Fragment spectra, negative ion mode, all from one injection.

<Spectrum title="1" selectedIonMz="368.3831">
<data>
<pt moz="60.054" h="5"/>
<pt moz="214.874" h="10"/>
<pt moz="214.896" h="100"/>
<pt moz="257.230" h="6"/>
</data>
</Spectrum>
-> Likely multiply charged ion. Another ion of the same compound would help confirm this. Confidence 0.90. The spectrum may be mixed. Retention time: 24.8 min. Collision energy 40.

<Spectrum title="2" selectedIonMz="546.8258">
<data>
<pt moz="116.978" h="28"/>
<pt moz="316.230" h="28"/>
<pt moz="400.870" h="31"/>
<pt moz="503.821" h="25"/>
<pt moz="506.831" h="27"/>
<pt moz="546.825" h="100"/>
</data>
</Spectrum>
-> Likely inorganic or metal-containing ion. Confidence 0.65. Retention time: 24.5 min. Collision energy 40.

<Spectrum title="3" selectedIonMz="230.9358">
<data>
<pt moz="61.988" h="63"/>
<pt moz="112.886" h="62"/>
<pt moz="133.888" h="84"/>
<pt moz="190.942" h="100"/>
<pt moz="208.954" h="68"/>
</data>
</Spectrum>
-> Likely inorganic or metal-containing ion. Confidence 0.65. Retention time: 24.8 min. Collision energy 40.

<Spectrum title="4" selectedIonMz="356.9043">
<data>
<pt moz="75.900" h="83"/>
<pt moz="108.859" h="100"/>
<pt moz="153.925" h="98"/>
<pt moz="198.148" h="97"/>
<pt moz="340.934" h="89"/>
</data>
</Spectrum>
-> Likely inorganic or metal-containing ion. Confidence 0.65. Retention time: 24.4 min. Collision energy 40.

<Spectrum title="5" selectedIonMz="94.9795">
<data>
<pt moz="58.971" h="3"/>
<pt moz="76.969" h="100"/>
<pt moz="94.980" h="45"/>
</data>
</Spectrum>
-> Likely inorganic or metal-containing ion. Confidence 0.65. Retention time: 23.0 min. Collision energy 40.

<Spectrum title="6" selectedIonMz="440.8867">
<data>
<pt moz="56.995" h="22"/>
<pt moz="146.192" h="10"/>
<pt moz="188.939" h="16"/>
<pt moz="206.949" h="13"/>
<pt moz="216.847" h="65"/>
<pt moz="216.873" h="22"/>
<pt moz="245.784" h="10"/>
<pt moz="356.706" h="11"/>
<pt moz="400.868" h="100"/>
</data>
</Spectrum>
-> Likely inorganic or metal-containing ion. Confidence 0.80. The spectrum may be mixed. Retention time: 24.5 min. Collision energy 40.

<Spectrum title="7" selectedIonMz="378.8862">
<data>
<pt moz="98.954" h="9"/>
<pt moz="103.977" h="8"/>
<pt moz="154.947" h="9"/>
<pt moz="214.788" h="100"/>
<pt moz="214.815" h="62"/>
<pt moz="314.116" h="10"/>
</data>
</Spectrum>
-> Likely inorganic or metal-containing ion. Confidence 0.65. Retention time: 24.4 min. Collision energy 40.

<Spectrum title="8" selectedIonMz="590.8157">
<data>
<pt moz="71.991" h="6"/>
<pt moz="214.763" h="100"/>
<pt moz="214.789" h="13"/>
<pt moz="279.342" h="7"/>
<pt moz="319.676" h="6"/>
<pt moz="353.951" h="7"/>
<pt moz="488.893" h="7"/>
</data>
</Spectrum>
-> Likely inorganic or metal-containing ion. Confidence 0.65. Retention time: 24.8 min. Collision energy 40.

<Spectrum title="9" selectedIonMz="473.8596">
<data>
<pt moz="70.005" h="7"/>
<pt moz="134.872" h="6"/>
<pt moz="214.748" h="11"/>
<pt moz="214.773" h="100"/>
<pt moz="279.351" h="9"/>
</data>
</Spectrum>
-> Likely inorganic or metal-containing ion. Confidence 0.65. Retention time: 24.7 min. Collision energy 40.

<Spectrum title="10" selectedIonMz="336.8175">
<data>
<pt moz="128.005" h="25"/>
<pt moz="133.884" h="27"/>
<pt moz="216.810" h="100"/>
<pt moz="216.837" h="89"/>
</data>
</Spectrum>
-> Likely inorganic or metal-containing ion. Confidence 0.65. Retention time: 25.7 min. Collision energy 40.

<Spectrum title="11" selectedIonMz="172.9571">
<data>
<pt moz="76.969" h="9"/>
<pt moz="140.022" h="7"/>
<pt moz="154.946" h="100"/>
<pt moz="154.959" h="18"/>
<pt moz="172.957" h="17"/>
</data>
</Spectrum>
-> Likely inorganic or metal-containing ion. Confidence 0.65. Retention time: 22.5 min. Collision energy 40.

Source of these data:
Mass spectrometer: Thermo Q Exactive Orbitrap
Run type: medium control
Treatment: untreated
Material: DMEM with 10% fetal bovine serum
Run details: chromatography: HILIC; SeQuant ZIC-pHILIC 5um polymer, 150x2.1mm; group: NT
Title: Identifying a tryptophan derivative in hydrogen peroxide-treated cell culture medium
